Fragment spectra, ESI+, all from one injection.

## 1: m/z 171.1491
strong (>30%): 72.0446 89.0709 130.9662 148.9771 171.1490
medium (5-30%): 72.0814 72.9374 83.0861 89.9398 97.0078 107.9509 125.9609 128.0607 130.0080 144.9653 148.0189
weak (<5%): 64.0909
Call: Ion formula probably C9H19N2O+. Elutes at 2.9 min.

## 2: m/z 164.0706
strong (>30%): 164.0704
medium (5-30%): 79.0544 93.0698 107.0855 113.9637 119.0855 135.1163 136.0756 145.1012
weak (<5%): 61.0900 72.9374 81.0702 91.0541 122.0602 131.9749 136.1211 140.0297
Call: The ion is C9H10NO2+. Another ion of the same compound would help confirm this. Elutes at 2.7 min.

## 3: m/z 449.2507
strong (>30%): 449.2505 [C23H38NaO7+ precursor]
medium (5-30%): 431.2400 [C23H36NaO6+]
weak (<5%): 432.2434
Call: Likely formula C23H38O7 ([M+Na]+, ion C23H38NaO7+). Elutes at 2.8 min.

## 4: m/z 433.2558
strong (>30%): 415.2452 [C23H36NaO5+] 433.2558 [C23H38NaO6+ precursor]
weak (<5%): 416.2485
Call: Ion formula probably C23H38NaO6+. Elutes at 3.1 min.

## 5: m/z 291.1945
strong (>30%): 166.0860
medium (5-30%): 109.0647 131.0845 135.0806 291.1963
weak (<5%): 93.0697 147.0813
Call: Ion formula probably C18H27O3+. Some main peaks are unassigned, so the spectrum may be mixed. Elutes at 3.1 min.

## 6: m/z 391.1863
strong (>30%): 273.1235 [C15H17N2O3+] 391.1856 [C20H27N2O6+ precursor]
medium (5-30%): 65.0079 72.0748 126.1455 224.1084 291.1336 [C15H19N2O4+] 359.6653
Call: Ion formula probably C20H27N2O6+. A better scan would help confirm this. Elutes at 2.7 min.

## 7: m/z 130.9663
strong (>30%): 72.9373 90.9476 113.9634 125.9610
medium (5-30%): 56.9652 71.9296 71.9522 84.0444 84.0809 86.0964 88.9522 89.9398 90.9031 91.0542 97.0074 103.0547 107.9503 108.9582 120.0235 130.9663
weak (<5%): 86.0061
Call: Likely inorganic or metal-containing ion. Elutes at 2.8 min.

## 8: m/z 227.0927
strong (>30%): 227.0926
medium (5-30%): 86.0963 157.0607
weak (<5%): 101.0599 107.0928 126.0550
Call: Fragments with one fitting formula: 101.0599 C5H9O2+, 86.0963 C5H12N+. Commonly read as 86.0963 (leucine or isoleucine immonium), though other structures fit. Elutes at 3.1 min.

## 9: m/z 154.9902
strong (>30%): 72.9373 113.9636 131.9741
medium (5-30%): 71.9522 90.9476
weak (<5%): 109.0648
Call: Likely inorganic or metal-containing ion. Elutes at 2.7 min.

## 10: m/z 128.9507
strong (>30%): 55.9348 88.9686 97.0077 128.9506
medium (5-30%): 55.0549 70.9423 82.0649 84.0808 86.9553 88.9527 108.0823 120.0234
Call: Likely inorganic or metal-containing ion. Elutes at 3.1 min.

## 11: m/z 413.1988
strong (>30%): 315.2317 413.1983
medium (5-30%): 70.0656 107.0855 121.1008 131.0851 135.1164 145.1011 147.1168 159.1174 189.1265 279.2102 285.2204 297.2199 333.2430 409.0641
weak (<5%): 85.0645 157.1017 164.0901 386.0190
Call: Losses from the precursor: SO3 to 333.2430. Fragments with one fitting formula: 157.1017 C12H13+, 147.1168 C11H15+, 145.1011 C11H13+, 135.1164 C10H15+, 131.0851 C10H11+, 121.1008 C9H13+, 107.0855 C8H11+, 85.0645 C5H9O+, 70.0656 C4H8N+. Elutes at 3.1 min.

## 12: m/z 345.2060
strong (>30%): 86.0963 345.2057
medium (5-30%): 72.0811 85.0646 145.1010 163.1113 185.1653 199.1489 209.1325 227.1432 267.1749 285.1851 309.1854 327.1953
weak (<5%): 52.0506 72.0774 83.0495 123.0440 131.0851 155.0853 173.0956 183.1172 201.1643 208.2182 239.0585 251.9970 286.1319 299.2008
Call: Losses from the precursor: H2O to 327.1953, 2 H2O to 309.1854, C2H4O2 to 285.1851, C6H10O4 to 199.1489. Fragments with one fitting formula: 155.0853 C12H11+, 145.1010 C11H13+, 131.0851 C10H11+, 123.0440 C7H7O2+, 86.0963 C5H12N+, 85.0646 C5H9O+, 83.0495 C5H7O+, 72.0811 C4H10N+. Commonly read as 86.0963 (leucine or isoleucine immonium), though other structures fit. Elutes at 2.9 min.

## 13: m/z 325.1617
strong (>30%): 263.1614 [C14H24NaO3+] 325.1621 [C15H26NaO6+ precursor]
medium (5-30%): 151.8227 264.1649 305.3697 307.1516 [C15H24NaO5+]
weak (<5%): 83.1081 85.9789 105.8924 132.9309 213.2497 214.1508 219.0393
Call: The ion is C15H26NaO6+. A better scan would help confirm this. Elutes at 3.0 min.

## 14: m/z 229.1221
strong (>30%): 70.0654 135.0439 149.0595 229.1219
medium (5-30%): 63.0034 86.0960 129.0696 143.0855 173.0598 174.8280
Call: Losses from the precursor: C4H8 to 173.0598. Fragments with one fitting formula: 143.0855 C11H11+, 129.0696 C10H9+, 86.0960 C5H12N+, 70.0654 C4H8N+. Commonly read as 70.0654 (proline immonium), though other structures fit. Elutes at 3.0 min.

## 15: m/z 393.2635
strong (>30%): 393.2632 [C23H37O5+ precursor]
medium (5-30%): 81.0700 [C6H9+] 107.0852 [C8H11+] 119.0853 [C9H11+] 121.1012 [C9H13+] 133.1009 [C10H13+] 135.1166 [C10H15+] 147.1166 [C11H15+] 157.1012 [C12H13+] 159.1164 [C12H15+] 171.1168 [C13H15+] 267.2101 [C20H27+] 295.2049 [C21H27O+] 309.2208 [C22H29O+] 311.2353 321.2202 [C23H29O+] 339.2319 [C23H31O2+] 345.2420 [C22H33O3+] 375.2534 [C23H35O4+]
weak (<5%): 95.0853 [C7H11+] 105.0699 [C8H9+] 109.1010 [C8H13+] 145.1006 [C11H13+] 169.1012 [C13H13+] 177.1269 [C12H17O+] 185.1318 [C14H17+] 283.2059 [C20H27O+] 285.2207 [C20H29O+]
Call: Ion formula probably C23H37O5+. Elutes at 3.1 min.
Candidates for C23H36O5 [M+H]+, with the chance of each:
0.07 CC1=C2C(O)C(=O)C3(C)C(C)CC4OCC4(C)C3C(C)C(O)(CC1O)C2(C)C
0.06 CC1=C2C(O)C(=O)C3(C)C(O)CC4OCC4(C)C3C(C)C(O)(CC1C)C2(C)C
0.03 CC1=C2C(C)C(=O)C3(C)C(C)CC4OCC4(O)C3C(O)C(O)(CC1C)C2(C)C
0.03 CC1=C2C(C)C(=O)C3(C)C(O)CC4OCC4(C)C3C(C)C(O)(CC1O)C2(C)C
0.81 none of these

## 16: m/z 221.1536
strong (>30%): 161.1320 [C12H17+] 221.1538 [C14H21O2+ precursor]
medium (5-30%): 69.0701 [C5H9+] 72.9770 84.9595 91.0541 [C7H7+] 93.0699 [C7H9+] 95.0856 [C7H11+] 105.0700 [C8H9+] 119.0486 [C8H7O+] 119.0856 [C9H11+] 120.0136 121.1013 [C9H13+] 133.1006 [C10H13+] 147.1158 [C11H15+] 157.1133 159.1168 [C12H15+] 175.1483 [C13H19+] 185.1323 [C14H17+] 199.0034 203.1436 [C14H19O+]
Call: Likely formula C14H20O2 ([M+H]+, ion C14H21O2+). Elutes at 3.0 min.

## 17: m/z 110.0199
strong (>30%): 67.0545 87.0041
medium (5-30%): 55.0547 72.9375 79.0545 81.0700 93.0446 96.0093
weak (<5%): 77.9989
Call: Probably not a sample metabolite as such: magnesium adduct ion, MgC2H4N3O+. A better scan would help confirm this. Elutes at 2.9 min.

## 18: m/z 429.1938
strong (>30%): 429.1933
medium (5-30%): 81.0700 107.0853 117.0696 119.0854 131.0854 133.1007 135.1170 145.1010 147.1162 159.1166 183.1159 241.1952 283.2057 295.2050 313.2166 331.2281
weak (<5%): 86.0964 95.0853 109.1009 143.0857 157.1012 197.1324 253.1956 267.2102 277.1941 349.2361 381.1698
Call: Losses from the precursor: SO3 to 349.2361. Fragments with one fitting formula: 159.1166 C12H15+, 157.1012 C12H13+, 147.1162 C11H15+, 145.1010 C11H13+, 143.0857 C11H11+, 135.1170 C10H15+, 133.1007 C10H13+, 131.0854 C10H11+, 119.0854 C9H11+, 117.0696 C9H9+, 109.1009 C8H13+, 107.0853 C8H11+, 95.0853 C7H11+, 86.0964 C5H12N+, 81.0700 C6H9+. Commonly read as 86.0964 (leucine or isoleucine immonium), though other structures fit. Formula candidates: C24H30ClN2O3+ (92% of fragment height). Elutes at 2.8 min.

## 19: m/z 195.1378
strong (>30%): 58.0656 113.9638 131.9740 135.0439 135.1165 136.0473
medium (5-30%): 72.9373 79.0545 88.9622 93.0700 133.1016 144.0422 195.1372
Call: Likely formula C12H18O2 ([M+H]+, ion C12H19O2+). Elutes at 2.7 min.

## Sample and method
Source: Rattus norvegicus
Instrument: Q Exactive
Study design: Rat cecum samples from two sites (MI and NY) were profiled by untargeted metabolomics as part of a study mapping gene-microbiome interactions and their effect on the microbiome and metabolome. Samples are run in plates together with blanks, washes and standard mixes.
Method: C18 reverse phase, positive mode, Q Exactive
Material: cecum
Extract: 50% MeOH
Setting: site MI
Project: CMI - SEED - Cecum Metabolomics
Tags: rat, cecum, SEED, CMI
